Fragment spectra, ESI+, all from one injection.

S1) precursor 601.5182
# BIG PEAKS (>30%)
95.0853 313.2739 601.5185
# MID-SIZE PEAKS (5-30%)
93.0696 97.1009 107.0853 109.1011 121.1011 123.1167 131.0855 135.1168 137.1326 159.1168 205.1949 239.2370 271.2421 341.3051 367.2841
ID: Best ion formula, uncertain: C39H69O4+. Elutes at 16.6 min.

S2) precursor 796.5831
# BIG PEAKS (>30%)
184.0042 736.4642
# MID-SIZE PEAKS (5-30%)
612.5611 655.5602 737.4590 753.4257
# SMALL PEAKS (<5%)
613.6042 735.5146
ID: Ion formula C45H83NO8P+; adduct and structure open. A better scan would help confirm this. Elutes at 19.7 min.

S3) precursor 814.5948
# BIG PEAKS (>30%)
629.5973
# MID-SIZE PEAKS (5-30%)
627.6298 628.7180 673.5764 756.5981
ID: Best ion formula, uncertain: C45H85NO9P+. A better scan would help confirm this. Elutes at 17.5 min.

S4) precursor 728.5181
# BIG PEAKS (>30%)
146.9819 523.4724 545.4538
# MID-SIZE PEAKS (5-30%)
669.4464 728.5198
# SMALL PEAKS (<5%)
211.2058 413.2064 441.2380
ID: C38H76NNaO8P+; most likely C38H76NO8P as [M+Na]+. No structure assigned. Likely class: Glycerophospholipids. Elutes at 18.1 min.

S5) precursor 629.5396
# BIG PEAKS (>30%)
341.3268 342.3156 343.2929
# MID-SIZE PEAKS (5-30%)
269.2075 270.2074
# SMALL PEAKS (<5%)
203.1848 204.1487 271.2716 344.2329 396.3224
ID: Best ion formula, uncertain: C41H71O4+. The selected precursor is its M+2 isotope peak. Elutes at 17.1 min.

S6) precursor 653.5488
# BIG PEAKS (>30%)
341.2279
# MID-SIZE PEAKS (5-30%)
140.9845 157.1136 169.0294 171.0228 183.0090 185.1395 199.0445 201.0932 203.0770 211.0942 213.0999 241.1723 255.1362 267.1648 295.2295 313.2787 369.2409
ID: Ion formula C43H73O4+; adduct and structure open. Likely class: Glycerolipids. A better scan would help confirm this. Elutes at 17.9 min.

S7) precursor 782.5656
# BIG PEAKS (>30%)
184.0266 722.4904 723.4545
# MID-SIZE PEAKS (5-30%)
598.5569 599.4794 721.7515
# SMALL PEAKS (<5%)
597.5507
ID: Best ion formula, uncertain: C44H81NO8P+. A better scan would help confirm this. Elutes at 18.9 min.

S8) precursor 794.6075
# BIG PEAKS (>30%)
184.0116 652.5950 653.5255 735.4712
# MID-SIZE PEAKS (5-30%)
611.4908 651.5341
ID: Best ion formula, uncertain: C46H85NO7P+. A better scan would help confirm this. Elutes at 20.0 min.

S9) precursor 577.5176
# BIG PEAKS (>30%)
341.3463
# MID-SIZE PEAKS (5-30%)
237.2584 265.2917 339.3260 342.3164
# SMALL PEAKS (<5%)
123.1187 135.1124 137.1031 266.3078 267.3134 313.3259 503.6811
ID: Best ion formula, uncertain: C37H69O4+. A better scan would help confirm this. Some main peaks are unassigned, so the spectrum may be mixed. Elutes at 17.5 min.

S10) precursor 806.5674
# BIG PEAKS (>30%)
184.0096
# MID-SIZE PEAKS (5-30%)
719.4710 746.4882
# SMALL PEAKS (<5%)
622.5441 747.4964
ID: Best ion formula, uncertain: C46H81NO8P+. A better scan would help confirm this. Elutes at 17.8 min.

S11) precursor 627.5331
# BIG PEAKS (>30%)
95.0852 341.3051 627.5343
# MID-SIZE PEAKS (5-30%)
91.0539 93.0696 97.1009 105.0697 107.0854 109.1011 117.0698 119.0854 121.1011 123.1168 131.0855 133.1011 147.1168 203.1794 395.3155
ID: Best ion formula, uncertain: C41H71O4+. Elutes at 17.1 min.

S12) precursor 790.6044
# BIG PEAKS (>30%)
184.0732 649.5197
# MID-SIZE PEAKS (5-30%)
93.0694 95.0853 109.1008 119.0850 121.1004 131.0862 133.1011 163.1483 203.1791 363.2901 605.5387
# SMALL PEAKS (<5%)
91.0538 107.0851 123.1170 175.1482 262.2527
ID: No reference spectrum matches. No confident formula. Small ions: 163.1483 C12H19+, 133.1011 C10H13+, 131.0862 C10H11+, 121.1004 C9H13+, 119.0850 C9H11+, 109.1008 C8H13+, 95.0853 C7H11+, 93.0694 C7H9+. Elutes at 18.3 min.

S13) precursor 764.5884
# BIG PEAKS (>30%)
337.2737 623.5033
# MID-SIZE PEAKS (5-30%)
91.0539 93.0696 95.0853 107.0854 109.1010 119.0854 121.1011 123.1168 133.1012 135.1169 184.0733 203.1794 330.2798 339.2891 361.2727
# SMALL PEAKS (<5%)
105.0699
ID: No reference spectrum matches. No confident formula. Small ions: 135.1169 C10H15+, 133.1012 C10H13+, 121.1011 C9H13+, 119.0854 C9H11+, 109.1010 C8H13+, 95.0853 C7H11+, 93.0696 C7H9+, 91.0539 C7H7+. Elutes at 18.1 min.

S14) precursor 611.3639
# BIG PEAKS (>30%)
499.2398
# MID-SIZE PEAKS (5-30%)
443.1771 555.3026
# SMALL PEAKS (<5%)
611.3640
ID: Best ion formula, uncertain: C40H52O3P+. Likely class: Benzene and substituted derivatives. Elutes at 16.4 min.
Possible structures for C40H51O3P [M+H]+ (probability): CC(C)(C)c1ccc(OP(Oc2ccc(-c3ccccc3)cc2)Oc2ccc(C(C)(C)C)cc2C(C)(C)C)c(C(C)(C)C)c1 (in silico): 10%; none of these: 90%

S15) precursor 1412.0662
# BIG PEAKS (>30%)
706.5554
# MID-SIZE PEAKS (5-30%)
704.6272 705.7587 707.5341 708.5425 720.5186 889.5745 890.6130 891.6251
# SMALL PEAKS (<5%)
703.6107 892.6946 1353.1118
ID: Ion formula C76H153N2O16P2+; adduct and structure open. Another ion of the same compound would help confirm this. Some main peaks are unassigned, so the spectrum may be mixed. Elutes at 18.1 min.

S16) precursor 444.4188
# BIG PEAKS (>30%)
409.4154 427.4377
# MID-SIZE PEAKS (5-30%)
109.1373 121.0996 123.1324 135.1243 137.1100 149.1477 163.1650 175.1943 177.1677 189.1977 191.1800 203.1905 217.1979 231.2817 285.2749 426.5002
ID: Ion formula C30H54NO+; adduct and structure open. A better scan would help confirm this. Some main peaks are unassigned, so the spectrum may be mixed. Elutes at 19.2 min.

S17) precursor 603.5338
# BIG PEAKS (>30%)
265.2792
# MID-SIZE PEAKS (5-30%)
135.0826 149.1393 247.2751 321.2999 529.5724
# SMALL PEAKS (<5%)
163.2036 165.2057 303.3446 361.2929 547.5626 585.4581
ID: Best ion formula, uncertain: C39H71O4+. A better scan would help confirm this. Some main peaks are unassigned, so the spectrum may be mixed. Elutes at 17.0 min.

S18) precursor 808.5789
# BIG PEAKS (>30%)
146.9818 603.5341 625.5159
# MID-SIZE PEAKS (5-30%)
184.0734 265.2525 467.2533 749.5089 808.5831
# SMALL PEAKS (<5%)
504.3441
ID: A weak lead: PC 36:2, C44H84NO8P, [M+Na]+. A better scan would help confirm this. Elutes at 20.5 min.

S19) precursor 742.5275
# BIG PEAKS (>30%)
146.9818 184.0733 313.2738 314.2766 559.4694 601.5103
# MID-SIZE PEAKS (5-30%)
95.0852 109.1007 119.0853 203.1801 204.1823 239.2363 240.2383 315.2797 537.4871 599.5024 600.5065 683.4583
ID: Best ion formula, uncertain: C41H75NO8P+. Likely class: Glycerophospholipids. The selected precursor is its M+2 isotope peak. Elutes at 19.1 min.

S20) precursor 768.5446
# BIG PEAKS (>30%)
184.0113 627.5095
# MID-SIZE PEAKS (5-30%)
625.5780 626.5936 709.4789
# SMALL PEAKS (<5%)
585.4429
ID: Best ion formula, uncertain: C43H77NO8P+. The selected precursor is its M+2 isotope peak. Elutes at 19.8 min.

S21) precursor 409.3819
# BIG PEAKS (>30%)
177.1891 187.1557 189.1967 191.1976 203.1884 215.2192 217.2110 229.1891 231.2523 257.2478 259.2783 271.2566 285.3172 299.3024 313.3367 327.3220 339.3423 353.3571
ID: Best ion formula, uncertain: C30H49+. A better scan would help confirm this. Some main peaks are unassigned, so the spectrum may be mixed. Elutes at 19.2 min.

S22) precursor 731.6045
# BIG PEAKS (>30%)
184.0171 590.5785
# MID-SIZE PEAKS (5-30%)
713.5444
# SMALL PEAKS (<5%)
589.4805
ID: Best ion formula, uncertain: C41H84N2O6P+. A better scan would help confirm this. Elutes at 20.4 min.

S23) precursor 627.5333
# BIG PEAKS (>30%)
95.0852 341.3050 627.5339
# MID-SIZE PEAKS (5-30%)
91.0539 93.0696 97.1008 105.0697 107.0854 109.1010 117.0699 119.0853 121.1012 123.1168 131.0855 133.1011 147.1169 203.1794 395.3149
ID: Best ion formula, uncertain: C41H71O4+. Elutes at 17.6 min.

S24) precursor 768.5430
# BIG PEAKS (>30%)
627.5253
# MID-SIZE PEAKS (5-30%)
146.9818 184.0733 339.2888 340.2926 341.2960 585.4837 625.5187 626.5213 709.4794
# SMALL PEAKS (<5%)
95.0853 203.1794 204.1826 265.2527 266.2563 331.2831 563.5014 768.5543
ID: Best ion formula, uncertain: C43H77NO8P+. Likely class: Glycerophospholipids. The selected precursor is its M+2 isotope peak. Elutes at 19.2 min.

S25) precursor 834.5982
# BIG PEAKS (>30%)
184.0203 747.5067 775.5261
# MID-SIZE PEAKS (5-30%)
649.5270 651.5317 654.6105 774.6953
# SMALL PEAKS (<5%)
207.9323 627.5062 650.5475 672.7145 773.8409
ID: Ion formula C48H85NO8P+; adduct and structure open. A better scan would help confirm this. Elutes at 19.8 min.

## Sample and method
Sample origin: Homo sapiens
Instrument: LTQ Orbitrap Velos
Material: cultured cells (lipid extract)
Time: 24 h post infection
Strain: Huh7 cell line
Method: positive ion mode lipidomics, LC-MS/MS
Treatment: Zika virus infection
Project: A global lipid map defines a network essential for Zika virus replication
